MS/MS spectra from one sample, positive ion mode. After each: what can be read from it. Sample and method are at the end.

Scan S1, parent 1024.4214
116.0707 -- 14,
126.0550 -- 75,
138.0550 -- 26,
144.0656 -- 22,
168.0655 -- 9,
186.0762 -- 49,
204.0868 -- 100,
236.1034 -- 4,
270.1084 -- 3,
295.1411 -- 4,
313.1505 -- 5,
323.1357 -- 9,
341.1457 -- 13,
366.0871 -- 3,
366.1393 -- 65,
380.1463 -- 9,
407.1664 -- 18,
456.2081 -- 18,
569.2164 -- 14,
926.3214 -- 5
Fragments with one fitting formula: 168.0655 C8H10NO3+, 144.0656 C6H10NO3+, 138.0550 C7H8NO2+, 126.0550 C6H8NO2+, 116.0707 C5H10NO2+. It comes off at 126 s.

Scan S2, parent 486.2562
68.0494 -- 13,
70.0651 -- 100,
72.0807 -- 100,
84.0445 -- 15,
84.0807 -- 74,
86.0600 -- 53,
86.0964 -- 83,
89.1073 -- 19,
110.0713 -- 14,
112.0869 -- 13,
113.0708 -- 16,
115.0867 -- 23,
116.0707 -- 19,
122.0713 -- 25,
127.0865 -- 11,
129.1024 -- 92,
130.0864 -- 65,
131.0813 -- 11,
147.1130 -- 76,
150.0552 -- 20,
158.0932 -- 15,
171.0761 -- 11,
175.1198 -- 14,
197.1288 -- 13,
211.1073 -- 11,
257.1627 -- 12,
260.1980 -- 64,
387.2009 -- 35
Tentative formulas, best first: C21H36N5O8+ (100% of fragment height). Fragments with one fitting formula: 171.0761 C7H11N2O3+, 147.1130 C6H15N2O2+, 131.0813 C5H11N2O2+, 130.0864 C6H12NO2+, 129.1024 C6H13N2O+, 127.0865 C6H11N2O+, 122.0713 C6H8N3+, 116.0707 C5H10NO2+, 115.0867 C5H11N2O+, 113.0708 C5H9N2O+, 112.0869 C5H10N3+, 110.0713 C5H8N3+, 89.1073 C4H13N2+, 86.0964 C5H12N+, 86.0600 C4H8NO+, 84.0807 C5H10N+, 84.0445 C4H6NO+, 72.0807 C4H10N+, 70.0651 C4H8N+, 68.0494 C4H6N+. Possible markers: 86.0964 (leucine or isoleucine immonium), 84.0807 (lysine or pipecolate immonium), 70.0651 (proline immonium). It comes off at 127 s.

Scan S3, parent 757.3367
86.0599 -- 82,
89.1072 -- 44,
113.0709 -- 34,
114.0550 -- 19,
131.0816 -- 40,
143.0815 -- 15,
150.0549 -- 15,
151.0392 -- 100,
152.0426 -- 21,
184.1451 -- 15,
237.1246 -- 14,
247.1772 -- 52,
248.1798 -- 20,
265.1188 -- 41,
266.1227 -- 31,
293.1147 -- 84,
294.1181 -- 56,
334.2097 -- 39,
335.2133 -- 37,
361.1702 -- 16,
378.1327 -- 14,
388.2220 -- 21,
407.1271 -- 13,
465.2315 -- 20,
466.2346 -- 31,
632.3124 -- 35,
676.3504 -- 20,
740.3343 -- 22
Fragments with one fitting formula: 143.0815 C6H11N2O2+, 131.0816 C5H11N2O2+, 114.0550 C5H8NO2+, 113.0709 C5H9N2O+, 89.1072 C4H13N2+, 86.0599 C4H8NO+. It comes off at 125 s.

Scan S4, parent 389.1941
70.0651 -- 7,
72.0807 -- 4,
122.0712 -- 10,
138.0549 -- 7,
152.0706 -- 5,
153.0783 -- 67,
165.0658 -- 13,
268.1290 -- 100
Tentative formulas, best first: C18H25N6O4+ (100% of fragment height). Fragments with one fitting formula: 152.0706 C8H10NO2+, 138.0549 C7H8NO2+, 122.0712 C6H8N3+, 70.0651 C4H8N+. It comes off at 128 s.

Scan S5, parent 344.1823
70.0651 -- 100 "C4H8N+",
72.0807 -- 14 "C4H10N+",
84.0807 -- 3,
86.0600 -- 4 "C4H8NO+",
86.0963 -- 16 "C5H12N+",
116.0705 -- 26 "C5H10NO2+",
183.1129 -- 8 "C9H15N2O2+",
199.1078 -- 18 "C9H15N2O3+",
227.1028 -- 7 "C10H15N2O4+",
229.1184 -- 7 "C10H17N2O4+"
[M+H]+ of C15H25N3O6; a weak lead is Pro-Glu-Val, CC(C)C(NC(=O)C(CCC(=O)O)NC(=O)C1CCCN1)C(=O)O or something close to it. Confidence 0.53. It comes off at 128 s.
Structure candidates for C15H25N3O6 [M+H]+, most likely first: Pro-Glu-Val, CC(C)C(NC(=O)C(CCC(=O)O)NC(=O)C1CCCN1)C(=O)O (0.53) | other (0.47)

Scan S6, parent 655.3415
84.0807 -- 4 "C5H10N+",
86.0600 -- 11 "C4H8NO+",
89.1072 -- 4,
127.0866 -- 7 "C6H11N2O+",
129.1022 -- 4,
143.0815 -- 5 "C6H11N2O2+",
143.1180 -- 8 "C7H15N2O+",
155.0816 -- 5 "C7H11N2O2+",
171.0766 -- 10 "C7H11N2O3+",
171.1128 -- 6 "C8H15N2O2+",
187.1079 -- 70 "C8H15N2O3+",
228.1345 -- 16 "C10H18N3O3+",
244.1296 -- 13,
244.1654 -- 6 "C11H22N3O3+",
268.1293 -- 3,
271.1772 -- 4 "C12H23N4O3+",
286.1401 -- 3,
299.1721 -- 5,
357.1768 -- 100,
414.2353 -- 11,
469.2390 -- 3
Tentative composition C28H47N8O10+. Confidence 0.58. It comes off at 125 s.

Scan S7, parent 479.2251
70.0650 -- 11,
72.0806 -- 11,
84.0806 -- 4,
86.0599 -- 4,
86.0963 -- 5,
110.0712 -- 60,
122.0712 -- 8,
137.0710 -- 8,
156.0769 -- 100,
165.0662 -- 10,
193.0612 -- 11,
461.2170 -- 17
Tentative formulas, best first: C21H31N6O7+ (93% of fragment height). Fragments with one fitting formula: 156.0769 C6H10N3O2+, 137.0710 C7H9N2O+, 122.0712 C6H8N3+, 110.0712 C5H8N3+, 72.0806 C4H10N+, 70.0650 C4H8N+. Possible markers: 110.0712 (histidine immonium). It comes off at 129 s.

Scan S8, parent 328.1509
70.0649 -- 100 "C4H8N+",
71.0682 -- 24,
72.0805 -- 5 "C4H10N+",
74.0598 -- 6 "C3H8NO+",
84.0442 -- 4 "C4H6NO+",
84.0806 -- 3,
86.0598 -- 3,
86.0962 -- 21 "C5H12N+",
87.0996 -- 5,
98.0598 -- 4,
116.0704 -- 67 "C5H10NO2+",
117.0739 -- 5,
118.0750 -- 3,
140.0705 -- 11 "C7H10NO2+",
183.1493 -- 4 "C10H19N2O+",
184.1529 -- 3,
185.0921 -- 4,
213.1238 -- 7 "C10H17N2O3+",
214.1270 -- 15,
215.1291 -- 22
Ion C14H22N3O6+, likely [M+H]+ of C14H21N3O6; structure open. Confidence 0.85. It comes off at 124 s.
Structure candidates, most likely first: CC(O)C(NC(=O)C1CCC(=O)N1)C(=O)N1CCCC1C(=O)O as [M+H]+ (in silico) (0.16) | Glu-Thr-Pro, CC(O)C(NC(=O)C(N)CCC(=O)O)C(=O)N1CCCC1C(=O)O as [M+H-H2O]+ (0.05) | other (0.79)

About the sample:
Organism: Burkholderia
Instrument: Orbitrap ID-X
Study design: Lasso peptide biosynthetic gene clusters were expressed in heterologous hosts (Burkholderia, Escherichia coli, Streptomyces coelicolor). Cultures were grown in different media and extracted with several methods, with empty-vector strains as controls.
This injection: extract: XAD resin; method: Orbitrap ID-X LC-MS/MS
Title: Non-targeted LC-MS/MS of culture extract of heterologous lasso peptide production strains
